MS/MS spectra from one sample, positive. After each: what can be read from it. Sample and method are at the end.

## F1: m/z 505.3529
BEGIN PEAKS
{137.060, 1000} (C8H9O2+)
{147.117, 256} (C11H15+)
{163.040, 297} (C9H7O3+)
{175.075, 311} (C11H11O2+)
{175.148, 296} (C13H19+)
{187.147, 440} (C14H19+)
{189.164, 246} (C14H21+)
{201.164, 294} (C15H21+)
{205.159, 735} (C14H21O+)
{291.102, 250}
END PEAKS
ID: [M+H]+ of C30H48O6; probably Myrianthic acid, CC1CCC2(C(=O)O)CCC3(C)C(=CCC4C5(C)CC(O)C(O)C(C)(CO)C5CCC43C)C2C1(C)O or a near isomer. It comes off at 4.0 min.
Possible structures for C30H48O6 [M+H]+ (probability): Myrianthic acid, CC1CCC2(C(=O)O)CCC3(C)C(=CCC4C5(C)CC(O)C(O)C(C)(CO)C5CCC43C)C2C1(C)O 0.25 | Arjungenin, CC1(C)CCC2(C(=O)O)CCC3(C)C(=CCC4C5(C)CC(O)C(O)C(C)(CO)C5CCC43C)C2C1O 0.13 | weigelic acid, CC1CCC2(C(=O)O)CCC3(C)C(=CCC4C5(C)C(O)C(O)C(O)C(C)(CO)C5CCC43C)C2C1C 0.08 | 1,2,3,19-Tetrahydroxyurs-12-en-28-oic acid, CC1CCC2(C(=O)O)CCC3(C)C(=CCC4C5(C)C(O)C(O)C(O)C(C)(C)C5CCC43C)C2C1(C)O 0.07 | CC1(C)CCC2(C(=O)O)C(O)CC3(C)C(=CCC4C5(C)CC(O)C(O)C(C)(CO)C5CCC43C)C2C1 0.03 | other 0.44

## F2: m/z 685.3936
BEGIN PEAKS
{127.039, 271} (C6H7O3+)
{145.049, 182} (C6H9O4+)
{163.039, 1000} (C9H7O3+)
{164.044, 201}
{173.132, 104} (C13H17+)
{231.053, 137}
{265.196, 131}
{325.094, 251}
{419.331, 239} (C30H43O+)
{685.396, 117} (C37H58NaO10+ precursor)
END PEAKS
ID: Tentative composition C37H58NaO10+. It comes off at 4.8 min.

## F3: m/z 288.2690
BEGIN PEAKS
{108.081, 48} (C7H10N+)
{122.095, 32}
{123.104, 101}
{204.175, 1000} (C14H22N+ (C6H12 lost))
{205.177, 243}
{206.191, 99} (C14H24N+ (C6H10 lost))
{219.198, 188} (C15H25N+•)
{220.198, 57}
{286.077, 47}
{288.269, 488} (C20H34N+ precursor)
END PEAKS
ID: Tentative composition C20H34N+. It comes off at 5.8 min.

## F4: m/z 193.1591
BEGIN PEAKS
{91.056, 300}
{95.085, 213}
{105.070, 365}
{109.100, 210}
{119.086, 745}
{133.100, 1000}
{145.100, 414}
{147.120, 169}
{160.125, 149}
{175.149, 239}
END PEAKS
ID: Composition C13H21O+; not identified further. Another ion of the same compound would help confirm this. It comes off at 4.1 min.

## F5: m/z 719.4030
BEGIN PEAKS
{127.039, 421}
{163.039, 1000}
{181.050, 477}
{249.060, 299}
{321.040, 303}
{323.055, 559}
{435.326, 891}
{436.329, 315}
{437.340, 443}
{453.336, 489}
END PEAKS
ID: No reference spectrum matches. No formula scored well. By mass alone: 127.039 C6H7O3+. It comes off at 4.8 min.

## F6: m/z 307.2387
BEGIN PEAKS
{83.060, 31} (C4H7N2+)
{137.108, 101} (C8H13N2+)
{193.170, 774} (C12H21N2+)
{194.173, 94}
{251.187, 30}
{307.238, 1000} (C18H31N2O2+ precursor)
END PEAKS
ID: Tentative composition C18H31N2O2+. It comes off at 5.1 min.

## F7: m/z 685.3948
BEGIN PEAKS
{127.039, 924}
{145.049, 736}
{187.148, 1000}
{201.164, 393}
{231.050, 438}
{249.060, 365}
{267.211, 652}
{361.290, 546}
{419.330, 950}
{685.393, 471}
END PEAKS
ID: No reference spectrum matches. No formula scored well. Neutral losses: C12H20O10 to 361.290. By mass alone: 127.039 C6H7O3+. It comes off at 5.6 min.

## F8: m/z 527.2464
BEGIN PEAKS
{109.101, 152} (C8H13+)
{177.054, 141} (C10H9O3+)
{245.063, 167} (C8H14NaO7+)
{279.193, 220} (C15H28NaO3+)
{287.038, 462} (C9H12NaO9+)
{289.053, 993} (C9H14NaO9+)
{291.269, 160}
{483.256, 357} (C23H40NaO9+ (CO2 lost))
{525.303, 158}
{527.246, 1000} (C24H40NaO11+ precursor)
END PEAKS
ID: C24H40NaO11+; most likely C24H40O11 as [M+Na]+. No structure assigned. It comes off at 4.5 min.

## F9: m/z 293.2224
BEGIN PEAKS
{81.045, 31} (C4H5N2+)
{82.054, 47}
{109.077, 55} (C6H9N2+)
{123.093, 47}
{137.107, 78} (C8H13N2+)
{140.057, 53}
{163.038, 46}
{193.171, 697} (C12H21N2+)
{194.173, 125}
{293.223, 1000} (C17H29N2O2+ precursor)
END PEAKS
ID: C17H29N2O2+; most likely C17H28N2O2 as [M+H]+. No structure assigned. It comes off at 4.8 min.

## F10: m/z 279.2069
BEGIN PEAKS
{96.070, 36}
{123.091, 225} (C7H11N2+)
{137.108, 43} (C8H13N2+)
{147.044, 61} (C9H7O2+)
{168.089, 116} (C8H12N2O2+•)
{193.169, 275}
{194.176, 44}
{207.186, 55} (C13H23N2+ (C3H4O2 lost))
{227.022, 54}
{279.207, 1000} (C16H27N2O2+ precursor)
END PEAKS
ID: Tentative composition C16H27N2O2+. It comes off at 4.5 min.

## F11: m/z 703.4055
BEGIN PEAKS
{127.039, 465} (C6H7O3+)
{145.049, 383} (C6H9O4+)
{147.117, 352} (C11H15+)
{187.149, 349} (C14H19+)
{205.159, 622} (C14H21O+)
{231.050, 295} (C9H11O7+)
{249.061, 305} (C9H13O8+)
{419.333, 389}
{437.342, 737} (C30H45O2+)
{703.406, 1000} (C39H59O11+ precursor)
END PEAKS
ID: Tentative composition C39H59O11+. It comes off at 5.6 min.

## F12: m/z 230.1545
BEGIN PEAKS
{95.049, 352} (C6H7O+)
{96.045, 243} (C5H6NO+)
{110.059, 152} (C6H8NO+)
{115.054, 216} (C9H7+)
{116.061, 206} (C9H8+•)
{128.062, 1000} (C10H8+•)
{129.068, 279}
{152.107, 854} (C9H14NO+ (C6H6 lost))
{155.060, 281}
{167.131, 355}
END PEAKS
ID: Probably FA 11:6 amide of isobutylamine, C15H19NO, as [M+H]+. It comes off at 5.9 min.

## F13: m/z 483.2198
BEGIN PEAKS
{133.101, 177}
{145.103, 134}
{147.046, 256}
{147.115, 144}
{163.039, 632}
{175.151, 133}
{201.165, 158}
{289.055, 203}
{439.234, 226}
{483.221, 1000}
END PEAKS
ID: Composition C22H36NaO10+; not identified further. This scan alone may not settle the call. It comes off at 4.3 min.

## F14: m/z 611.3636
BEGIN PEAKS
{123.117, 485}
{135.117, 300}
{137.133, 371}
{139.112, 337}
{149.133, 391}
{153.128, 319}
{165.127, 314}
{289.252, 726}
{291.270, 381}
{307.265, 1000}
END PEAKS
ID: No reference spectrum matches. No formula scored well. By mass alone: 149.133 C11H17+, 139.112 C9H15O+, 137.133 C10H17+, 123.117 C9H15+. It comes off at 4.5 min.

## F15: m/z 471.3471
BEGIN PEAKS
{145.102, 661} (C11H13+)
{147.118, 700} (C11H15+)
{149.132, 705} (C11H17+)
{161.132, 765} (C12H17+)
{163.148, 720} (C12H19+)
{175.148, 779} (C13H19+)
{187.149, 914} (C14H19+)
{189.164, 1000} (C14H21+)
{201.164, 970} (C15H21+)
{205.158, 688} (C14H21O+)
END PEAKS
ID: C30H47O4+; most likely C30H46O4 as [M+H]+. No structure assigned. It comes off at 4.7 min.
Possible structures (probability): CC1(C)CCC2(C(=O)O)CCC3(C)C(=CCC4C5(C)CCC(=O)C(C)(CO)C5CCC43C)C2C1 as [M+H]+ 0.04 | C=C(C)C1CCC2(C(=O)O)CCC3(C)C(CCC4C5(C)CCC(=O)C(C)(C)C5C(O)CC43C)C12 as [M+H]+ 0.04 | Asiatic Acid, CC1CCC2(C(=O)O)CCC3(C)C(=CCC4C5(C)CC(O)C(O)C(C)(CO)C5CCC43C)C2C1C as [M+H-H2O]+ 0.03 | other 0.89

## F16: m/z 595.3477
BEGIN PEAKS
{121.101, 153} (C9H13+)
{127.038, 315} (C6H7O3+)
{135.117, 743} (C10H15+)
{137.133, 809} (C10H17+)
{153.055, 123} (C8H9O3+)
{175.113, 185} (C12H15O+)
{177.163, 396} (C13H21+)
{203.106, 682} (C13H15O2+)
{221.118, 1000} (C13H17O3+)
{223.134, 220}
END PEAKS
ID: Tentative composition C32H51O10+. It comes off at 5.9 min.

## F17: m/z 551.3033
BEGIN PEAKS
{145.101, 183} (C11H13+)
{159.116, 176} (C12H15+)
{177.164, 382} (C13H21+)
{187.148, 333} (C14H19+)
{189.164, 391} (C14H21+)
{201.164, 1000} (C15H21+)
{205.159, 795} (C14H21O+)
{247.170, 177} (C16H23O2+)
{407.331, 296} (C29H43O+)
{435.326, 195}
END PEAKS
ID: Tentative composition C30H47O7S+. It comes off at 4.8 min.

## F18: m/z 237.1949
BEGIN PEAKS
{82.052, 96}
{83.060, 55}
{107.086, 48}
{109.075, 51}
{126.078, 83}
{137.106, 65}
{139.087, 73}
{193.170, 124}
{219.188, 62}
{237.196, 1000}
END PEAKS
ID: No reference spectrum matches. No formula scored well. By mass alone: 139.087 C7H11N2O+, 109.075 C6H9N2+, 107.086 C8H11+, 83.060 C4H7N2+. It comes off at 4.3 min.

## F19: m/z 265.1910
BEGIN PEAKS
{109.076, 454} (C6H9N2+)
{153.067, 93} (C7H9N2O2+)
{154.077, 119}
{155.080, 93}
{181.097, 58} (C9H13N2O2+ (C6H12 lost))
{193.168, 73}
{221.168, 50}
{244.096, 58}
{265.190, 1000} (C15H25N2O2+ precursor)
END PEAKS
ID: Tentative composition C15H25N2O2+. It comes off at 4.4 min.

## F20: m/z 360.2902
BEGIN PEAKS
{107.073, 79}
{163.037, 53}
{166.086, 1000} (C9H12NO2+)
{167.089, 66}
{179.094, 151} (C10H13NO2+•)
{206.117, 271} (C12H16NO2+)
{220.133, 50} (C13H18NO2+)
{290.213, 158}
{358.277, 792}
{360.293, 203} (C23H38NO2+ precursor)
END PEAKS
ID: Tentative composition C23H38NO2+. It comes off at 6.1 min.
Possible structures for C23H37NO2 [M+H]+ (probability): CN(C)c1ccc(C(=O)OCC(=CCCC(C)(C)C)CC(C)(C)C)cc1 0.13 | 4-(hex-5-enylamino)-2-undec-10-enylbenzene-1,3-diol, C=CCCCCCCCCCc1c(O)ccc(NCCCCC=C)c1O 0.04 | Cc1cc(C2CCCCC(C(C)C)CCC(C)(C)C2)nc(C)c1C(=O)O 0.04 | other 0.79

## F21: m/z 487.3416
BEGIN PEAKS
{145.027, 228}
{145.103, 151}
{147.116, 214} (C11H15+)
{159.117, 150} (C12H15+)
{161.134, 157}
{173.133, 172} (C13H17+)
{175.149, 175} (C13H19+)
{177.055, 1000} (C10H9O3+)
{187.147, 339}
{201.165, 225}
END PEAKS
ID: C30H47O5+; most likely C30H46O5 as [M+H]+. No structure assigned. It comes off at 4.4 min.

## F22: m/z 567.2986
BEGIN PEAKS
{145.100, 356}
{175.147, 517} (C13H19+)
{187.148, 730} (C14H19+)
{189.164, 602} (C14H21+)
{199.148, 391} (C15H19+)
{201.163, 1000} (C15H21+)
{405.315, 506} (C29H41O+)
{423.327, 392} (C29H43O2+)
{441.336, 562} (C29H45O3+)
{521.293, 447} (C29H45O6S+ (CH2O2 lost))
END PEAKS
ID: Tentative composition C30H47O8S+. It comes off at 4.2 min.

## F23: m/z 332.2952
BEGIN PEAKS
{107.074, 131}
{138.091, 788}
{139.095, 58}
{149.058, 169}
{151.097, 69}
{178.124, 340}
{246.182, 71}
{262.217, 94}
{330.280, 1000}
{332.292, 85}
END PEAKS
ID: Tentative composition C22H38NO+. It comes off at 6.1 min.

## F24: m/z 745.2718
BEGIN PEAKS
{204.065, 218} (C11H10NO3+)
{243.113, 126} (C14H15N2O2+)
{285.124, 1000} (C16H17N2O3+)
{286.127, 161}
{301.118, 57} (C16H17N2O4+)
{303.134, 847} (C16H19N2O4+)
{304.138, 166}
{339.135, 107} (C19H19N2O4+)
{411.119, 103} (C21H19N2O7+)
{443.147, 55}
END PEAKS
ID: C38H41N4O12+; most likely C38H40N4O12 as [M+H]+. No structure assigned. It comes off at 5.1 min.
Possible structures for C38H40N4O12 [M+H]+ (probability): COC(=O)C1C(=O)c2c([nH]c(Cc3[nH]c(C=O)c(C)c3CCOC(=O)CC(=O)O)c2C)C1c1[nH]c(C=C2NC(=O)C(C3CO3)=C2C)c(C)c1CCC(=O)O (in silico) 0.19 | other 0.81

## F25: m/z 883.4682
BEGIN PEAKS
{105.019, 166} (C3H5O4+)
{127.038, 199} (C6H7O3+)
{145.050, 247} (C6H9O4+)
{205.156, 168}
{249.057, 167}
{419.331, 753} (C30H43O+)
{420.334, 294}
{437.340, 1000} (C30H45O2+)
{438.342, 268}
{455.354, 368}
END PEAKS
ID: C45H71O17+; most likely C45H70O17 as [M+H]+. No structure assigned. It comes off at 5.3 min.

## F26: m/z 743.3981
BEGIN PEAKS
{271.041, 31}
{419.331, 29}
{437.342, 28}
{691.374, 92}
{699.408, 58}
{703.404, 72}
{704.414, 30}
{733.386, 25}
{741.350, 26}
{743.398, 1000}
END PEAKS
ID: Tentative composition C39H60NaO12+. It comes off at 5.7 min.

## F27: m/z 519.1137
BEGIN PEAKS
{123.118, 43}
{133.101, 34}
{147.043, 36}
{147.116, 45} (C11H15+)
{163.041, 124}
{165.128, 35}
{177.055, 77} (C10H9O3+)
{271.060, 1000} (C15H11O5+)
{272.066, 176}
{337.108, 59} (C20H17O5+)
END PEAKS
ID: C24H23O13+; most likely C24H22O13 as [M+H]+. No structure assigned. It comes off at 4.4 min.

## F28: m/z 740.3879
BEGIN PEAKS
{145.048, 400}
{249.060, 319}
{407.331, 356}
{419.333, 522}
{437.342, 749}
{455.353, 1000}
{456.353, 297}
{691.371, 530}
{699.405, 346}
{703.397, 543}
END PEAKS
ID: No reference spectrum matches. No formula scored well. It comes off at 5.7 min.

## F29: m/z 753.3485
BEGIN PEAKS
{163.037, 54} (C7H8NaO3+)
{475.319, 63} (C30H44NaO3+)
{637.369, 257}
{638.373, 146}
{655.381, 301} (C36H56NaO9+ (H2O4S lost))
{656.382, 125}
{673.392, 1000} (C36H58NaO10+ (SO3 lost))
{674.394, 379}
{675.397, 106}
{753.351, 90} (C36H58NaO13S+ precursor)
END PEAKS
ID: Tentative composition C36H58NaO13S+. It comes off at 4.8 min.

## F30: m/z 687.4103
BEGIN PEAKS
{127.039, 624} (C6H7O3+)
{145.049, 491} (C6H9O4+)
{189.164, 785} (C14H21+)
{190.167, 113}
{231.048, 372}
{249.060, 407} (C9H13O8+)
{285.222, 282} (C20H29O+)
{287.236, 118} (C20H31O+)
{421.347, 357} (C30H45O+)
{687.412, 1000} (C39H59O10+ precursor)
END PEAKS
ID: Tentative composition C39H59O10+. It comes off at 6.0 min.

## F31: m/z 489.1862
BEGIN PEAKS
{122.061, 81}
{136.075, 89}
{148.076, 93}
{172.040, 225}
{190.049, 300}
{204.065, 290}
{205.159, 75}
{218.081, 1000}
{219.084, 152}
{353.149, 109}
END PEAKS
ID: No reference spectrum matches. No formula scored well. By mass alone: 122.061 C7H8NO+. It comes off at 4.8 min.

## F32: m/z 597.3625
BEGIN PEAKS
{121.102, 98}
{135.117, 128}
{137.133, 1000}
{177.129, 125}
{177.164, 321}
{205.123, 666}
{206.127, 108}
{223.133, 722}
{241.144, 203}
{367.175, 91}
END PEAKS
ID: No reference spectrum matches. No formula scored well. By mass alone: 137.133 C10H17+, 135.117 C10H15+. It comes off at 6.1 min.

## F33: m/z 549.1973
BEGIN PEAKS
{145.028, 230} (C9H5O2+)
{163.041, 77}
{177.055, 1000} (C10H9O3+)
{178.058, 140}
{181.049, 129} (C9H9O4+)
{295.061, 116}
{323.055, 269}
{337.105, 75}
{355.082, 118} (C19H15O7+)
{381.118, 73} (C18H21O9+)
END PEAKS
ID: C27H33O12+; most likely C27H32O12 as [M+H]+. No structure assigned. It comes off at 4.9 min.

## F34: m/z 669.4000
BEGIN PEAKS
{127.039, 1000} (C6H7O3+)
{145.049, 719} (C6H9O4+)
{187.148, 633} (C14H19+)
{197.132, 265} (C15H17+)
{201.165, 264}
{231.050, 345} (C9H11O7+)
{249.060, 268} (C9H13O8+)
{267.211, 736} (C20H27+)
{403.336, 482} (C30H43+)
{622.028, 275}
END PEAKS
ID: Tentative composition C39H57O9+. It comes off at 6.0 min.

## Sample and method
Source given for the study: food metagenome
Acquired on: maXis
Study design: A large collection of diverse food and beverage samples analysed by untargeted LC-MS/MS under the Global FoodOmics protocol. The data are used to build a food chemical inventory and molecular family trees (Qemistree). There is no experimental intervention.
Material: lemon balm
Method: dilution 1x
Dataset: GFOP - subsets - Qemistree
